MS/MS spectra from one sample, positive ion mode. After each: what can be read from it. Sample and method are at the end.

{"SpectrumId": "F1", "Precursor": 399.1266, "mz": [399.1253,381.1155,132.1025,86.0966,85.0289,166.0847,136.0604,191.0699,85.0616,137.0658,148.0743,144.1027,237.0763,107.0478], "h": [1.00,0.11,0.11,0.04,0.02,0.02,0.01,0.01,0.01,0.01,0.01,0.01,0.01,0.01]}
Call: Losses from the precursor: H2O to 381.1155. By mass alone: 86.0966 C5H12N+, 85.0289 C4H5O2+. RT = 0.3 min

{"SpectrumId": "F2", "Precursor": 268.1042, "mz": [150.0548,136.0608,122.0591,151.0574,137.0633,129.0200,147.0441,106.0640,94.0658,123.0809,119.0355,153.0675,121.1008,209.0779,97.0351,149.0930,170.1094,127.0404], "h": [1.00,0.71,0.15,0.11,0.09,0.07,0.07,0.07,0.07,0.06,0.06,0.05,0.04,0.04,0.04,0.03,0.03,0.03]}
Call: [M+H]+ of C10H13N5O4, probably Adenosine, Nc1ncnc2c1ncn2C1OC(CO)C(O)C1O. Class: Purine nucleosides. RT = 0.4 min.
Peak formulas, by exact mass: 150.0548 C8H8NO2+; 122.0591 C7H8NO+; 119.0355 C5H3N4+; 94.0658 C6H8N+
Candidates for C10H13N5O4 [M+H]+, with the chance of each: Adenosine, Nc1ncnc2c1ncn2C1OC(CO)C(O)C1O: 0.72; something else: 0.28

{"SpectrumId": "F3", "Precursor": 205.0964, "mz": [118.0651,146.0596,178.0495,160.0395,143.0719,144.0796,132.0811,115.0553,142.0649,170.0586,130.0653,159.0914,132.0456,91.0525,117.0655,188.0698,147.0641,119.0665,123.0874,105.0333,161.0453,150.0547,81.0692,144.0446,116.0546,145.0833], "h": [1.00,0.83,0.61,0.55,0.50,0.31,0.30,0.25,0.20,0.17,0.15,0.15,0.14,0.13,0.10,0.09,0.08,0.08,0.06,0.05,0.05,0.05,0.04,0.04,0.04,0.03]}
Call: [M+H]+ of C11H12N2O2; best candidate, uncertain: Tryptophan, NC(Cc1c[nH]c2ccccc12)C(=O)O. Class: Indoles and derivatives. RT = 0.9 min.
Peak formulas, by exact mass: 188.0698 C11H10NO2+; 160.0395 C9H6NO2+; 159.0914 C10H11N2+; 150.0547 C8H8NO2+; 146.0596 C9H8NO+; 143.0719 C10H9N+•; 142.0649 C10H8N+; 132.0811 C9H10N+; 130.0653 C9H8N+; 118.0651 C8H8N+; 117.0655 C4H9N2O2+; 105.0333 C7H5O+
Candidates for C11H12N2O2 [M+H]+, with the chance of each: Tryptophan, NC(Cc1c[nH]c2ccccc12)C(=O)O: 0.69; something else: 0.31

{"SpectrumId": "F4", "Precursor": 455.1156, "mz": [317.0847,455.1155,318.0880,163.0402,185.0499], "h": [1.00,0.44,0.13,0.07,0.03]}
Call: C18H24NaO12+; most likely C18H24O12 as [M+Na]+. No structure assigned. A better scan would help confirm this. RT = 1.0 min.
Peak formulas, by exact mass: 455.1155 C18H24NaO12+ (precursor); 317.0847 C11H18NaO9+
Candidates for C18H24O12 [M+Na]+, with the chance of each: Griselinoside, COC(=O)C1=COC(OC2OC(CO)C(O)C(O)C2O)C2C(C(=O)OC)CC(=O)C12: 0.21; Asperulosidic acid, CC(=O)OCC1=CC(O)C2C(C(=O)O)=COC(OC3OC(CO)C(O)C(O)C3O)C12: 0.07; something else: 0.72

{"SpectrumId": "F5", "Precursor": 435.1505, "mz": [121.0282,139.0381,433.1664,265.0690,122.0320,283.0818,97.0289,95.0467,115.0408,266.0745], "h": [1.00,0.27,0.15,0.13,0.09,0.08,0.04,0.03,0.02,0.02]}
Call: Tentatively O=C(OCC1OC(OCC(O)C(O)C(O)CO)C(O)C(O)C1O)c1ccc(O)cc1 or a related isomer (C18H26O12, [M+H]+). RT = 1.2 min.
Peak formulas, by exact mass: 283.0818 C13H15O7+; 139.0381 C7H7O3+; 121.0282 C7H5O2+; 97.0289 C5H5O2+
Candidates for C18H26O12 [M+H]+, with the chance of each: O=C(OCC1OC(OCC(O)C(O)C(O)CO)C(O)C(O)C1O)c1ccc(O)cc1: 0.13; something else: 0.87

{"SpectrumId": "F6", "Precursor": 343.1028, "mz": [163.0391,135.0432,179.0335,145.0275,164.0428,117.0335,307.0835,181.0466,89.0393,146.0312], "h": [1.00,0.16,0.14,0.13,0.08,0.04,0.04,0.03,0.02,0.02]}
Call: Tentatively Caffeic acid hexoside, O=C(C=Cc1ccc(O)c(O)c1)OC1OC(CO)C(O)C(O)C1O or a related isomer (C15H18O9, [M+H]+). Class: Cinnamic acids and derivatives. RT = 1.4 min.
Peak formulas, by exact mass: 179.0335 C9H7O4+; 163.0391 C9H7O3+; 145.0275 C9H5O2+; 135.0432 C8H7O2+; 117.0335 C8H5O+
Candidates for C15H18O9 [M+H]+, with the chance of each: Caffeic acid hexoside, O=C(C=Cc1ccc(O)c(O)c1)OC1OC(CO)C(O)C(O)C1O: 0.59; Caffeic acid 3-glucoside, O=C(O)C=Cc1ccc(O)c(OC2OC(CO)C(O)C(O)C2O)c1: 0.04; something else: 0.37

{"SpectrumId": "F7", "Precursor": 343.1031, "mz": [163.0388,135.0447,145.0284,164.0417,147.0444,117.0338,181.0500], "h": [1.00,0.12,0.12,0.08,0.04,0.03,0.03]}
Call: Tentatively Caffeic acid hexoside, O=C(C=Cc1ccc(O)c(O)c1)OC1OC(CO)C(O)C(O)C1O or a related isomer (C15H18O9, [M+H]+). Class: Cinnamic acids and derivatives. RT = 1.9 min.
Peak formulas, by exact mass: 163.0388 C9H7O3+; 145.0284 C9H5O2+; 135.0447 C8H7O2+
Candidates for C15H18O9 [M+H]+, with the chance of each: Caffeic acid hexoside, O=C(C=Cc1ccc(O)c(O)c1)OC1OC(CO)C(O)C(O)C1O: 0.60; Caffeic acid 3-glucoside, O=C(O)C=Cc1ccc(O)c(OC2OC(CO)C(O)C(O)C2O)c1: 0.04; something else: 0.36

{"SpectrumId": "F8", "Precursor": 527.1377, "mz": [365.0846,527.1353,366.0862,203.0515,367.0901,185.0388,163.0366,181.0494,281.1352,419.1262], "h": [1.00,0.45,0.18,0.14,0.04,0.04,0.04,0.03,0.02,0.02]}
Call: Tentatively 6-Caffeoylsucrose, O=C(C=Cc1ccc(O)c(O)c1)OCC1OC(OC2(CO)OC(CO)C(O)C2O)C(O)C(O)C1O or a related isomer (C21H28O14, [M+Na]+). Class: Cinnamic acids and derivatives. RT = 2.6 min.
Peak formulas, by exact mass: 527.1353 C21H28NaO14+ (precursor); 365.0846 C15H18NaO9+; 203.0515 C6H12NaO6+
Candidates for C21H28O14 [M+Na]+, with the chance of each: 6-Caffeoylsucrose, O=C(C=Cc1ccc(O)c(O)c1)OCC1OC(OC2(CO)OC(CO)C(O)C2O)C(O)C(O)C1O: 0.18; O=C(C=Cc1ccc(O)c(O)c1)OC1C(CO)OC(OC2(CO)OC(CO)C(O)C2O)C(O)C1O: 0.11; something else: 0.71

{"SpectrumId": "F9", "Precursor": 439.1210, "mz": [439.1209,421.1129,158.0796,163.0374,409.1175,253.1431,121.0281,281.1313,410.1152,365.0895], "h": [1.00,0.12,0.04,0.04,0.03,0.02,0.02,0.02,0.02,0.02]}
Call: Ion formula C18H24NaO11+; adduct and structure open. A better scan would help confirm this. RT = 2.8 min

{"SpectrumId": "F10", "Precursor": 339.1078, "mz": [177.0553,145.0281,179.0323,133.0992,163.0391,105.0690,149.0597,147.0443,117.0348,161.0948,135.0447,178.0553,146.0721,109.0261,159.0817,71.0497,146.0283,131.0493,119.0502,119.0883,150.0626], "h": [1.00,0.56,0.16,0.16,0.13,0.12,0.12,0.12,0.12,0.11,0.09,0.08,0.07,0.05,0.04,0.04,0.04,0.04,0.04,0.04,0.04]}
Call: C16H19O8+; most likely C16H20O9 as [M+H-H2O]+. No structure assigned. Class: Cinnamic acids and derivatives. A better scan would help confirm this. RT = 2.8 min.
Peak formulas, by exact mass: 177.0553 C10H9O3+; 163.0391 C9H7O3+; 149.0597 C9H9O2+; 147.0443 C9H7O2+; 145.0281 C9H5O2+; 135.0447 C8H7O2+; 105.0690 C8H9+; 71.0497 C4H7O+
Candidates for C16H20O9 [M+H-H2O]+, with the chance of each: HY-N2723, COc1cc(C=CC(=O)OCC2OC(O)C(O)C(O)C2O)ccc1O: 0.17; Feruloyl Hexoside, COc1cc(C=CC(=O)OC2OC(CO)C(O)C(O)C2O)ccc1O: 0.13; something else: 0.70

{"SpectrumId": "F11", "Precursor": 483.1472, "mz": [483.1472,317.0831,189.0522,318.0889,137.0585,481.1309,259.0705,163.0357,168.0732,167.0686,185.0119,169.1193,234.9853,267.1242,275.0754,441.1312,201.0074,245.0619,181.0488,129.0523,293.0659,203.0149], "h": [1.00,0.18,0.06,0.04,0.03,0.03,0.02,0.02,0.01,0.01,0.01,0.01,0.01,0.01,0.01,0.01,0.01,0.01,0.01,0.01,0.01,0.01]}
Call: C20H28NaO12+; most likely C20H28O12 as [M+Na]+. No structure assigned. A better scan would help confirm this. RT = 2.9 min.
Peak formulas, by exact mass: 483.1472 C20H28NaO12+ (precursor); 317.0831 C11H18NaO9+; 293.0659 C14H13O7+; 275.0754 C11H15O8+; 245.0619 C8H14NaO7+; 189.0522 C9H10NaO3+; 181.0488 C9H9O4+; 169.1193 C8H18NaO2+; 167.0686 C7H12NaO3+; 163.0357 C7H8NaO3+; 129.0523 C4H10NaO3+

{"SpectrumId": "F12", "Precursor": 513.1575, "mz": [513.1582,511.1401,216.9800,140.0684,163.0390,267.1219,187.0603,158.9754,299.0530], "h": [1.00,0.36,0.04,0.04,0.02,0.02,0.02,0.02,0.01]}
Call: Ion formula C21H30NaO13+; adduct and structure open. Another ion of the same compound would help confirm this. RT = 2.9 min

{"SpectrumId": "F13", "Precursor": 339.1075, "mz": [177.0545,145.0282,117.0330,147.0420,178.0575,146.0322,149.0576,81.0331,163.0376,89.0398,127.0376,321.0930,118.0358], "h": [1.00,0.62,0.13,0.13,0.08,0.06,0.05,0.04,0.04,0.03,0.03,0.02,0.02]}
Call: Tentatively HY-N2723, COc1cc(C=CC(=O)OCC2OC(O)C(O)C(O)C2O)ccc1O or a related isomer (C16H20O9, [M+H-H2O]+). Class: Cinnamic acids and derivatives. RT = 3.2 min.
Peak formulas, by exact mass: 177.0545 C10H9O3+; 145.0282 C9H5O2+; 117.0330 C8H5O+; 81.0331 C5H5O+
Candidates for C16H20O9 [M+H-H2O]+, with the chance of each: HY-N2723, COc1cc(C=CC(=O)OCC2OC(O)C(O)C(O)C2O)ccc1O: 0.10; Feruloyl Hexoside, COc1cc(C=CC(=O)OC2OC(CO)C(O)C(O)C2O)ccc1O: 0.10; something else: 0.80

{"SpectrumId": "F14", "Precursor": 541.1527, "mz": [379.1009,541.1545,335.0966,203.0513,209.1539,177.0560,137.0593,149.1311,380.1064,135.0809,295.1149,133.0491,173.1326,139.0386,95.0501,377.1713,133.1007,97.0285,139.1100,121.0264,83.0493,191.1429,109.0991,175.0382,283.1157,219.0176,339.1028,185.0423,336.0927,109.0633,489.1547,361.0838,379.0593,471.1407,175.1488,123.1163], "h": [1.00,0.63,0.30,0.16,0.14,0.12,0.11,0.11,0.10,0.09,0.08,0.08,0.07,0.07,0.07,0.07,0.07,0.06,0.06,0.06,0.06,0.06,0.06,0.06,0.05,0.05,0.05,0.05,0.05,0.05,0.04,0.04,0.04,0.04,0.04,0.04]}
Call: Tentatively COc1cc(C=CC(=O)OCC2OC(CO)(OC3OC(CO)C(O)C(O)C3O)C(O)C2O)ccc1O or a related isomer (C22H30O14, [M+Na]+). RT = 3.3 min.
Peak formulas, by exact mass: 541.1545 C22H30NaO14+ (precursor); 335.0966 C13H19O10+; 295.1149 C13H20NaO6+; 283.1157 C12H20NaO6+; 209.1539 C13H21O2+; 191.1429 C13H19O+; 185.0423 C6H10NaO5+; 175.1488 C13H19+; 175.0382 C10H7O3+; 173.1326 C13H17+; 139.1100 C7H16NaO+; 139.0386 C7H7O3+; 137.0593 C8H9O2+; 135.0809 C9H11O+; 133.1007 C10H13+; 133.0491 C5H9O4+; 121.0264 C5H6NaO2+; 97.0285 C5H5O2+; 83.0493 C5H7O+
Candidates for C22H30O14 [M+Na]+, with the chance of each: Arillatose B, COc1cc(C=CC(=O)OCC2OC(OC3(CO)OC(CO)C(O)C3O)C(O)C(O)C2O)ccc1O: 0.07; COc1cc(C=CC(=O)OCC2OC(CO)(OC3OC(CO)C(O)C(O)C3O)C(O)C2O)ccc1O: 0.05; Sibiricose A5, COc1cc(C=CC(=O)OC2C(O)C(CO)OC2(CO)OC2OC(CO)C(O)C(O)C2O)ccc1O: 0.04; something else: 0.84

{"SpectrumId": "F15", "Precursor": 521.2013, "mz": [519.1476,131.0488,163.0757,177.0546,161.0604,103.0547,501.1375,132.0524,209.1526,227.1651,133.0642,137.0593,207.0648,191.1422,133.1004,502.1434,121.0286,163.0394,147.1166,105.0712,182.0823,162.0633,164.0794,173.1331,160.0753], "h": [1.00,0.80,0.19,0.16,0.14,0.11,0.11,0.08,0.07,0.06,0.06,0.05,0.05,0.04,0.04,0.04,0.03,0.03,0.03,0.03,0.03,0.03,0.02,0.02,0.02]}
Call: C26H33O11+; most likely C26H32O11 as [M+H]+. No structure assigned. RT = 3.4 min.
Peak formulas, by exact mass: 209.1526 C13H21O2+; 207.0648 C11H11O4+; 177.0546 C10H9O3+; 163.0757 C10H11O2+; 161.0604 C10H9O2+; 137.0593 C8H9O2+; 133.0642 C9H9O+; 131.0488 C9H7O+; 103.0547 C8H7+

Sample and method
Source given for the study: food metagenome
Instrument: maXis
This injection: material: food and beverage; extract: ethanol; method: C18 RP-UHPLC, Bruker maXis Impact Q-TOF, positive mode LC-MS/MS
Study: Global Foodomics dataset 3500
